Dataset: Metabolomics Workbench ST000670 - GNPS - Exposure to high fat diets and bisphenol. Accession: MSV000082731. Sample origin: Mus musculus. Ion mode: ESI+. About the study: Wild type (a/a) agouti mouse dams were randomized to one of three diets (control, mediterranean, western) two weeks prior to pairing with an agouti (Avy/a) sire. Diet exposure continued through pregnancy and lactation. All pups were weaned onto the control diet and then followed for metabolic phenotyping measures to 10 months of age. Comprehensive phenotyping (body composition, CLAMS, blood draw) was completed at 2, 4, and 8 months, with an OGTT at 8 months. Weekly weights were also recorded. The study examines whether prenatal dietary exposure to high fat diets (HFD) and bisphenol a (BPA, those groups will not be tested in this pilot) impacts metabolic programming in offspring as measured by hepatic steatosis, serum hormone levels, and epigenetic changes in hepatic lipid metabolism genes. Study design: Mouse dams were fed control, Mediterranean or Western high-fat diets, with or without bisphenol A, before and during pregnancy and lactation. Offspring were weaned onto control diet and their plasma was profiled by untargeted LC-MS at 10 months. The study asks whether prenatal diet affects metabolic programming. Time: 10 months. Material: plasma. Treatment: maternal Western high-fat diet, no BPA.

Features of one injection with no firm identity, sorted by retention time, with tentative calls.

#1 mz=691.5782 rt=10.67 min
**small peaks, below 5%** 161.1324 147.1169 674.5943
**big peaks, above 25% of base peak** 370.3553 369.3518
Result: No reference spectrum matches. Tentative formulas, best first: C45H75N2O3+, score 0.18.

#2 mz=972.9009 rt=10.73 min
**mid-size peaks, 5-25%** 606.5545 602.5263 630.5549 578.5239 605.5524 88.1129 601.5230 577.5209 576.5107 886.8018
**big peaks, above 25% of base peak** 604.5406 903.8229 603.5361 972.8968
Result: Ion formula probably C62H118NO6+.
Peaks:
  577.5209 = C37H69O4+
  601.5230 = C39H69O4+
  602.5263 = C39H70O4+•
  603.5361 = C39H71O4+
  604.5406 = C39H72O4+•
  605.5524 = C39H73O4+
  903.8229 = C57H109NO6+•
  972.8968 = C62H118NO6+ (precursor)

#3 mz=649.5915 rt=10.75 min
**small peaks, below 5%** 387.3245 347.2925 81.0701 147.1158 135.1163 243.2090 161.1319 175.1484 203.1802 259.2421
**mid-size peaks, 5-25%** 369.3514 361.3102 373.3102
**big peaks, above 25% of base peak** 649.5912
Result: Tentatively the lipid CE 18:2 (C45H76O2, [M+H]+).
Peaks:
  81.0701 = C6H9+
  135.1163 = C10H15+
  161.1319 = C12H17+
  175.1484 = C13H19+
  203.1802 = C15H23+
  259.2421 = C19H31+
  361.3102 = C24H41O2+
  369.3514 = C27H45+
  373.3102 = C25H41O2+
  387.3245 = C26H43O2+
  649.5912 = C45H77O2+ (precursor)

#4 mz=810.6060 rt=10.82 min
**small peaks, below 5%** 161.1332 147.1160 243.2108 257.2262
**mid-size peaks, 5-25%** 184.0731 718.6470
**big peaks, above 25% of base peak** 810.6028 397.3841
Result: Tentatively the lipid PC 38:4 (C46H84NO8P, [M+H]+). This scan alone may not settle the call.
Peaks:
  161.1332 = C12H17+
  397.3841 = C29H49+
  810.6028 = C46H85NO8P+ (precursor)

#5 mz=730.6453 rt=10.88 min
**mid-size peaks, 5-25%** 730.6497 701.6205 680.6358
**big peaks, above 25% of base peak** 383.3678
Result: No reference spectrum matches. Formula: undetermined.

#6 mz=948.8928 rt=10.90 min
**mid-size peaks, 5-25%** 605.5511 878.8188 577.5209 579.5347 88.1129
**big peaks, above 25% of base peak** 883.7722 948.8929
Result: The ion is C60H118NO6+. This scan alone may not settle the call.

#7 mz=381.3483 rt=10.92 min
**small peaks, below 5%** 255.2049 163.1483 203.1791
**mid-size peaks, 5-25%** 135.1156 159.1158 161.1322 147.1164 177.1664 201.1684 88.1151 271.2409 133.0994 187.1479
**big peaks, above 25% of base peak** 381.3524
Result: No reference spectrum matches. Formula: undetermined. By mass alone: 163.1483 C12H19+, 161.1322 C12H17+, 147.1164 C11H15+.

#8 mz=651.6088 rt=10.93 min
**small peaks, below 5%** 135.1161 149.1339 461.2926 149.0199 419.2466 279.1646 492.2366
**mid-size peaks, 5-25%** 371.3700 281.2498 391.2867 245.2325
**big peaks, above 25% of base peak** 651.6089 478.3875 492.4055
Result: Ion formula probably C45H79O2+.

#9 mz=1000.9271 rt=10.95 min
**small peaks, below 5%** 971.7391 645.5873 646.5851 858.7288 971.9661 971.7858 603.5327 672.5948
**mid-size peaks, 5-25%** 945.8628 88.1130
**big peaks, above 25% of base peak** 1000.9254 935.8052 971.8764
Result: Ion formula probably C64H122NO6+. This scan alone may not settle the call.

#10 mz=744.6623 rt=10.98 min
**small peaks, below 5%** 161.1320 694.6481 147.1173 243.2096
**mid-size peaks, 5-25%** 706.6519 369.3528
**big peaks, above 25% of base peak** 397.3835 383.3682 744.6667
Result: Tentatively CCC=CCC=CCC=CCC=CCC=CCCCCCC(=O)OC1CCC2(C)C(=CCC3C2CCC2(C)C(C(C)CCC(CC)C(C)C)CCC32)C1 or a related isomer (C51H82O2, [M+NH4]+). Class: Steroids and steroid derivatives.
Possible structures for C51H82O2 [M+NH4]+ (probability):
  61% CCC=CCC=CCC=CCC=CCC=CCCCCCC(=O)OC1CCC2(C)C(=CCC3C2CCC2(C)C(C(C)CCC(CC)C(C)C)CCC32)C1
  39% none of these
Peaks:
  369.3528 = C27H45+
  383.3682 = C28H47+
  397.3835 = C29H49+
  706.6519 = C48H84NO2+
  744.6667 = C51H86NO2+ (precursor)

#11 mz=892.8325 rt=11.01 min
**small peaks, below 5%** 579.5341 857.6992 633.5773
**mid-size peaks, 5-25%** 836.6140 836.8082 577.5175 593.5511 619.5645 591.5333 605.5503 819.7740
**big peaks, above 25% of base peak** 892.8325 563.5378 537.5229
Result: Ion formula probably C56H110NO6+.
Peaks:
  537.5229 = C35H69O3+
  563.5378 = C37H71O3+
  577.5175 = C37H69O4+
  579.5341 = C37H71O4+
  591.5333 = C38H71O4+
  593.5511 = C38H73O4+
  605.5503 = C39H73O4+
  619.5645 = C40H75O4+
  836.8082 = C53H106NO5+
  892.8325 = C56H110NO6+ (precursor)

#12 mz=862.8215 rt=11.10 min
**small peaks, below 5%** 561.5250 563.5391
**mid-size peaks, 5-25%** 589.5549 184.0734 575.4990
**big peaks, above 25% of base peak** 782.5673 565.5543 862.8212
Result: The ion is C55H108NO5+. This scan alone may not settle the call.

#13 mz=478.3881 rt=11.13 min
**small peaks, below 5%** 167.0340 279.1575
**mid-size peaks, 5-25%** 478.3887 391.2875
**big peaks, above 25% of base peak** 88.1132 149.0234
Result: Ion formula probably C29H52NO4+.
Peaks:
  88.1132 = C5H14N+
  149.0234 = C8H5O3+
  391.2875 = C24H39O4+
  478.3887 = C29H52NO4+ (precursor)

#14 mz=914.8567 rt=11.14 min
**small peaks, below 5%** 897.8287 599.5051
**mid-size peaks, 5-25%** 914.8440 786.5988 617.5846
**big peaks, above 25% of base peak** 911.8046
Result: The ion is C59H112NO5+. This scan alone may not settle the call. Much of the strong signal is not assigned to this ion.

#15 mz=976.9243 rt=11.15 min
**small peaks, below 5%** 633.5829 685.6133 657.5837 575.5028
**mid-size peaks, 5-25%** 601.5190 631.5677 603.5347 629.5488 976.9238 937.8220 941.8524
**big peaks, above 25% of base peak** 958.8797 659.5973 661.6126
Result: Ion formula probably C62H122NO6+. Much of the strong signal is not assigned to this ion.
